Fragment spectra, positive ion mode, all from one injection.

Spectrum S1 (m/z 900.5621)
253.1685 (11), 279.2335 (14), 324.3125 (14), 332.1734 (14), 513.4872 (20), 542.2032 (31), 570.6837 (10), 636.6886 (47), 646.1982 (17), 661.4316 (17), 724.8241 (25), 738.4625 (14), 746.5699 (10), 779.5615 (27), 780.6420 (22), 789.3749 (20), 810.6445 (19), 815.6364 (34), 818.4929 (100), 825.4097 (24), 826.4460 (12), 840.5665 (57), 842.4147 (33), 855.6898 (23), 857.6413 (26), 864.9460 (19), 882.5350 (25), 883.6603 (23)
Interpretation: Ion formula probably C47H83NO13P+. It comes off at 14.7 min.

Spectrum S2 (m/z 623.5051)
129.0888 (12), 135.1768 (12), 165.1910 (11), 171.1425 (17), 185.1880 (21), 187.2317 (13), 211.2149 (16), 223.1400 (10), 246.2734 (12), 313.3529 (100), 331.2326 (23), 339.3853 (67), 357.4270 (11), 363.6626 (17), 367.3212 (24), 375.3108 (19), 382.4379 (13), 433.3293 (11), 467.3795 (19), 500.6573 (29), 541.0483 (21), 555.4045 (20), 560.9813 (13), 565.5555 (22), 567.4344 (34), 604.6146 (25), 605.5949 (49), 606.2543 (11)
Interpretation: The ion is C41H67O4+. A better scan would help confirm this. Some main peaks are unassigned, so the spectrum may be mixed. It comes off at 14.9 min.

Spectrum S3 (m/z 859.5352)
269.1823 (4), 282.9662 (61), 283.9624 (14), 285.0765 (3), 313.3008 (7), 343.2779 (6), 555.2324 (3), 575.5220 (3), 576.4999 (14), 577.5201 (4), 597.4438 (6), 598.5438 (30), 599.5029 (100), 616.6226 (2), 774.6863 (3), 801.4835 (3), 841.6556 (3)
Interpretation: Ion C45H80O13P+, likely [M+H]+ of C45H79O13P; structure open. Likely class: Glycerophospholipids. Estimated probability 0.75. It comes off at 15.2 min.
Peaks: 599.5029 = C39H67O4+; 577.5201 = C37H69O4+

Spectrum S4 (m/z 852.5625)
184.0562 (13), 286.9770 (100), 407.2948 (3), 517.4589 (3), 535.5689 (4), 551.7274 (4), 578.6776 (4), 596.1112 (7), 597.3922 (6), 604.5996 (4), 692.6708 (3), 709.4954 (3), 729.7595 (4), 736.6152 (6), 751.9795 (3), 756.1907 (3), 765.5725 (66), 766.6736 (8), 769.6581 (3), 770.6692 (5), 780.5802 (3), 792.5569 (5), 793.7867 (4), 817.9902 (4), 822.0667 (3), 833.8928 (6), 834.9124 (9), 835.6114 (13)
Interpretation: Ion formula probably C43H83NO13P+. Another ion of the same compound would help confirm this. It comes off at 15.1 min.

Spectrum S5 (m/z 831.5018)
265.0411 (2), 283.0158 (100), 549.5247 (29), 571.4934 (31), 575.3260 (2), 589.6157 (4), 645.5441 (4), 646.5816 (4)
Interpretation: Ion formula probably C41H77NaO13P+. A better scan would help confirm this. It comes off at 15.0 min.

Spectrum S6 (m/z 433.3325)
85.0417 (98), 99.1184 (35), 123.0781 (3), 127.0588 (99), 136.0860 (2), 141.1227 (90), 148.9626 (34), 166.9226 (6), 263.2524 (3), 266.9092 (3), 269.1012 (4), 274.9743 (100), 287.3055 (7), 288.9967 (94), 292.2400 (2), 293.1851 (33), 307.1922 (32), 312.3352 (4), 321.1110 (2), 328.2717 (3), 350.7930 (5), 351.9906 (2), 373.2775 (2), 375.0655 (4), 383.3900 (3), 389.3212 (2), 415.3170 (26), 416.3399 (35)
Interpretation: Ion formula probably C27H45O4+. Some main peaks are unassigned, so the spectrum may be mixed. It comes off at 14.7 min.

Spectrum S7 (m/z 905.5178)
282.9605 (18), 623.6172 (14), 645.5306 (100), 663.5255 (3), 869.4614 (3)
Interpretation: Ion formula probably C47H79NaO13P+. Estimated probability 0.51. It comes off at 14.7 min.
Peaks: 645.5306 = C37H73O8+

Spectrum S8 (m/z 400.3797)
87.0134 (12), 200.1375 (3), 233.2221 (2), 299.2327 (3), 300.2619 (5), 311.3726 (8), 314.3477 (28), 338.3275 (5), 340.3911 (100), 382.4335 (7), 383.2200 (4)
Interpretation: The ion is C24H50NO3+. It comes off at 14.9 min.

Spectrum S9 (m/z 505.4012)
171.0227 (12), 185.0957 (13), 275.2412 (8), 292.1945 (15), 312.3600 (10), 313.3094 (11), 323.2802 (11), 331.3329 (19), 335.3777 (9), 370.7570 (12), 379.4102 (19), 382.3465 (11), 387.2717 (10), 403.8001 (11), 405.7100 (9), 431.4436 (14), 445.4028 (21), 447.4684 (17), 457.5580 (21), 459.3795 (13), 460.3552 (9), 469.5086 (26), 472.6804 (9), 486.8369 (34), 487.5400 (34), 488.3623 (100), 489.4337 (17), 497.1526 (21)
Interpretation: Ion formula probably C30H53N2O4+. A better scan would help confirm this. Some main peaks are unassigned, so the spectrum may be mixed. It comes off at 15.2 min.

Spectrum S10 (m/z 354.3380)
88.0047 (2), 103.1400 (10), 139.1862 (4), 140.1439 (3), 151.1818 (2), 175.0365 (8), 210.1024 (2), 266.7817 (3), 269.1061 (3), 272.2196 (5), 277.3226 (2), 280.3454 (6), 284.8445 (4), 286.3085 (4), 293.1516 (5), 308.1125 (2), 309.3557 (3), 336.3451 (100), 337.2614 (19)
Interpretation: Ion formula probably C22H44NO2+. Some main peaks are unassigned, so the spectrum may be mixed. It comes off at 14.8 min.

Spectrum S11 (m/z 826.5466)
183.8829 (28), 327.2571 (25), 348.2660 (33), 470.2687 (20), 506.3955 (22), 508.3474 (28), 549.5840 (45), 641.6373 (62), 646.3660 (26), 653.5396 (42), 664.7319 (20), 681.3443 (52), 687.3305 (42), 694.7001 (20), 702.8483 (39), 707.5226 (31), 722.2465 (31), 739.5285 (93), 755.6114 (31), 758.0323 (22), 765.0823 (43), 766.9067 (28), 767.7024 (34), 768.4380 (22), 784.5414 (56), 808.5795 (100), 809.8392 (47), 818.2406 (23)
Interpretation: Ion formula probably C41H81NO13P+. Another ion of the same compound would help confirm this. It comes off at 14.8 min.

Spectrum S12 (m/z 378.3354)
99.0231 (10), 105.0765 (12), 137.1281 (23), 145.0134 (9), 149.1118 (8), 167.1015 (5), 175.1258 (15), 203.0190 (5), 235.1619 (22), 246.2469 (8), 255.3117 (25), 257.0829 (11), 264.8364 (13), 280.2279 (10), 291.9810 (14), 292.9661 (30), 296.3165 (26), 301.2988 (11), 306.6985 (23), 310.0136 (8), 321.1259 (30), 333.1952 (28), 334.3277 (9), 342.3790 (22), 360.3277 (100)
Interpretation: The ion is C22H45NNaO2+. Another ion of the same compound would help confirm this. Some main peaks are unassigned, so the spectrum may be mixed. It comes off at 14.7 min.

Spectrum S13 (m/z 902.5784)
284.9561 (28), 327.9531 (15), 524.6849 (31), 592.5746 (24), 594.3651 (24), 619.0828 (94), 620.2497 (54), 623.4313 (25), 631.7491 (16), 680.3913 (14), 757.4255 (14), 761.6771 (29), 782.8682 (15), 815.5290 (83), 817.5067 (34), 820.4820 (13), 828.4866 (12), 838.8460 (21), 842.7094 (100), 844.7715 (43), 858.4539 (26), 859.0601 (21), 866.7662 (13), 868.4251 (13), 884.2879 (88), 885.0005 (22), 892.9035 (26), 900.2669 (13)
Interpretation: Ion formula probably C47H85NO13P+. Some main peaks are unassigned, so the spectrum may be mixed. It comes off at 15.3 min.

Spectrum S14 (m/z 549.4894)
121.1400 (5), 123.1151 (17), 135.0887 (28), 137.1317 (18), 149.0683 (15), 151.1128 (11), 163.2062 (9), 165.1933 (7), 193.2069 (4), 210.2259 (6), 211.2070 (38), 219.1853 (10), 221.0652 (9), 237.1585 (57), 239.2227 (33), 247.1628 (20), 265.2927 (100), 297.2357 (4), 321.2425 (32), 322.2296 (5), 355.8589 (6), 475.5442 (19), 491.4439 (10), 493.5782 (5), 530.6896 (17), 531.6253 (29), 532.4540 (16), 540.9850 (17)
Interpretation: The ion is C35H65O4+. A better scan would help confirm this. Some main peaks are unassigned, so the spectrum may be mixed. It comes off at 14.7 min.

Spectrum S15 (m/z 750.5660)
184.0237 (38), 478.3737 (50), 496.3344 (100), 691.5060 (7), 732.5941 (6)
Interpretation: Ion formula probably C40H81NO9P+. A better scan would help confirm this. Some main peaks are unassigned, so the spectrum may be mixed. It comes off at 15.4 min.

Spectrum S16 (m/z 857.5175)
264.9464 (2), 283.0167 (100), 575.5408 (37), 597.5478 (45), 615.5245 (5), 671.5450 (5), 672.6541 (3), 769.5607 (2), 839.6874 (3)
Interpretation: Ion C43H79NaO13P+, likely [M+Na]+ of C43H79O13P; structure open. Likely class: Glycerophospholipids. Estimated probability 0.80. It comes off at 15.0 min.
Peaks: 597.5478 = C37H73O5+

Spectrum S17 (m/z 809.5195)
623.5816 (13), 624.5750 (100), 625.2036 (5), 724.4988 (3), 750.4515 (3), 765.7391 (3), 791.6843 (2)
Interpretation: Ion formula probably C41H78O13P+. Another ion of the same compound would help confirm this. It comes off at 15.0 min.

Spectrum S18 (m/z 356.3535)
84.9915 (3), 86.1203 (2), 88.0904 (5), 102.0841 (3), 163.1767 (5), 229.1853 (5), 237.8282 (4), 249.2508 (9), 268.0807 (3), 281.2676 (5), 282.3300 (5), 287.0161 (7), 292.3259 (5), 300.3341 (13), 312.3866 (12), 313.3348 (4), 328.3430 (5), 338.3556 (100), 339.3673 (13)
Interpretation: The ion is C22H46NO2+. Some main peaks are unassigned, so the spectrum may be mixed. It comes off at 15.1 min.

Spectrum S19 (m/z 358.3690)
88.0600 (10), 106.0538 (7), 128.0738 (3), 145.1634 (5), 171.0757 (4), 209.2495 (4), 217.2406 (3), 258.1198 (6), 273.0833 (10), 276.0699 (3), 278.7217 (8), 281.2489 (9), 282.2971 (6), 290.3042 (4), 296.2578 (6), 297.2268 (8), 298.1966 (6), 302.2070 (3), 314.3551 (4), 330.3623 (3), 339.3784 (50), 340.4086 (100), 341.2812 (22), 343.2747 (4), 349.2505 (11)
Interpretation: Ion formula probably C22H48NO2+. Some main peaks are unassigned, so the spectrum may be mixed. It comes off at 14.9 min.

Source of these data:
Species: Homo sapiens
Instrument: LTQ Orbitrap Velos
Strain: HEK293T
Treatment: viral protein S plasmid
Time: 48 h
Material: cells
Project: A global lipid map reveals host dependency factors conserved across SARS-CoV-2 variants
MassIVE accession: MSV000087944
